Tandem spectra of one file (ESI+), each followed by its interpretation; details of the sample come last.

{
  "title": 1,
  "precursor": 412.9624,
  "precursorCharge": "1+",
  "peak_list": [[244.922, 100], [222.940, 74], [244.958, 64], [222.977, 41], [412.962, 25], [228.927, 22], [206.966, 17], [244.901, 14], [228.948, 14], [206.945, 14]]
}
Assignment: Reads as inorganic or metal-containing ion. (p = 0.80). Elutes at 99 s.

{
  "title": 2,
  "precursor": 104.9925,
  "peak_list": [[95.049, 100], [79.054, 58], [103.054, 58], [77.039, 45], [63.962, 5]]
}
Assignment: No confident formula. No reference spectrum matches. Elutes at 105 s.

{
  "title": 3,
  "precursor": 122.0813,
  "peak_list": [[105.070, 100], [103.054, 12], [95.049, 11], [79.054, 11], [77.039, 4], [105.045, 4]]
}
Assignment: Tentative composition C4H12NO3+. Much of the strong signal is not assigned to this ion. Elutes at 106 s.

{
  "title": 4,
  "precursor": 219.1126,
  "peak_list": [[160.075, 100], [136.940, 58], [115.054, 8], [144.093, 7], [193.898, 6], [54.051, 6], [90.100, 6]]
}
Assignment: Tentatively N-Acetylserotonin, CC(=O)NCCc1c[nH]c2ccc(O)cc12 or a related isomer (C12H14N2O2, [M+H]+). Likely class: Indoles and derivatives. (p = 0.65). Elutes at 190 s.
Ranked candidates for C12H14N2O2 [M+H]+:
- N-Acetylserotonin, CC(=O)NCCc1c[nH]c2ccc(O)cc12 (32%)
- other (68%)
Peaks:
- 160.075 C10H10NO+ (loss of C2H5NO)
- 115.054 C9H7+

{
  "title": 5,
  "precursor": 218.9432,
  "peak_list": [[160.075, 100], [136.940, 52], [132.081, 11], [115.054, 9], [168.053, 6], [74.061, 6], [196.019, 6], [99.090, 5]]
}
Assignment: No confident formula. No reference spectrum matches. Elutes at 213 s.

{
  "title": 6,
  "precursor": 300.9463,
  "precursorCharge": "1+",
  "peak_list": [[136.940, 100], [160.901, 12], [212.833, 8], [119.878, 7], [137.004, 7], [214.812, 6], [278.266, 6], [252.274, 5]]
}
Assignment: Reads as inorganic or metal-containing ion. (p = 0.65). Elutes at 295 s.

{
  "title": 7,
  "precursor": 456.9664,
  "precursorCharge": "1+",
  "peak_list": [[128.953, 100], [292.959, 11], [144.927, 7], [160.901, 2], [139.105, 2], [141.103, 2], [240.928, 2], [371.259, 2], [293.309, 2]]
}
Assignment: Reads as inorganic or metal-containing ion. (p = 0.80). Elutes at 351 s.

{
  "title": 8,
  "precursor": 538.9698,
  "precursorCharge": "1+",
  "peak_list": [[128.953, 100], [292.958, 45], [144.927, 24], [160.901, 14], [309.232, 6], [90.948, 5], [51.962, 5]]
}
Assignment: Reads as inorganic or metal-containing ion. (p = 0.80). Elutes at 352 s.

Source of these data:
Acquired on: Thermo Fusion
Run type: standard
Method: positive ion mode
Material: metabolite standards
Dataset: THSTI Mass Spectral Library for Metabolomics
Tags: metabolomics, standards
